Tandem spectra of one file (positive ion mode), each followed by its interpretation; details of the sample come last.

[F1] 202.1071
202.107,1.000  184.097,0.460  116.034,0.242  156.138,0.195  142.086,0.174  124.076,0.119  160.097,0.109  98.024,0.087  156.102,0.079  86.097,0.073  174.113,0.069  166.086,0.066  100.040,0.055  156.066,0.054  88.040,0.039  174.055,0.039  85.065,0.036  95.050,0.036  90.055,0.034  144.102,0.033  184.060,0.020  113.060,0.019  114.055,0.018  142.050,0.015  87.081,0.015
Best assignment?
By mass alone: 174.113 C8H16NO3+, 160.097 C7H14NO3+, 156.066 C7H10NO3+, 144.102 C7H14NO2+, 142.086 C7H12NO2+, 124.076 C7H10NO+, 116.034 C4H6NO3+, 100.040 C4H6NO2+, 98.024 C4H4NO2+, 95.050 C6H7O+, 90.055 C3H8NO2+, 88.040 C3H6NO2+, 86.097 C5H12N+, 85.065 C5H9O+. Often a marker: 86.097 (leucine or isoleucine immonium); isomers are possible. tR 1.1 min.

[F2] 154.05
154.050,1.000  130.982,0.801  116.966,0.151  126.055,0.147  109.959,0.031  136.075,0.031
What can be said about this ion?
By mass alone: 126.055 C6H8NO2+. tR 1.1 min.

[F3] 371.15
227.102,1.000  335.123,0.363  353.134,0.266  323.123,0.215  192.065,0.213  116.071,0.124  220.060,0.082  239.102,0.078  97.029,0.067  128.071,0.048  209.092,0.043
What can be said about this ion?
By mass alone: 116.071 C5H10NO2+, 97.029 C5H5O2+. tR 1.1 min.

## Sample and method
Organism: Homo sapiens
Acquired on: Q Exactive
Study design: Fecal samples from participants of a citizen-science gut microbiome project (American Gut and UK gut) were analysed by mass spectrometry.
Material: feces
Method: Q Exactive
Title: AMG SeedGrant
Repository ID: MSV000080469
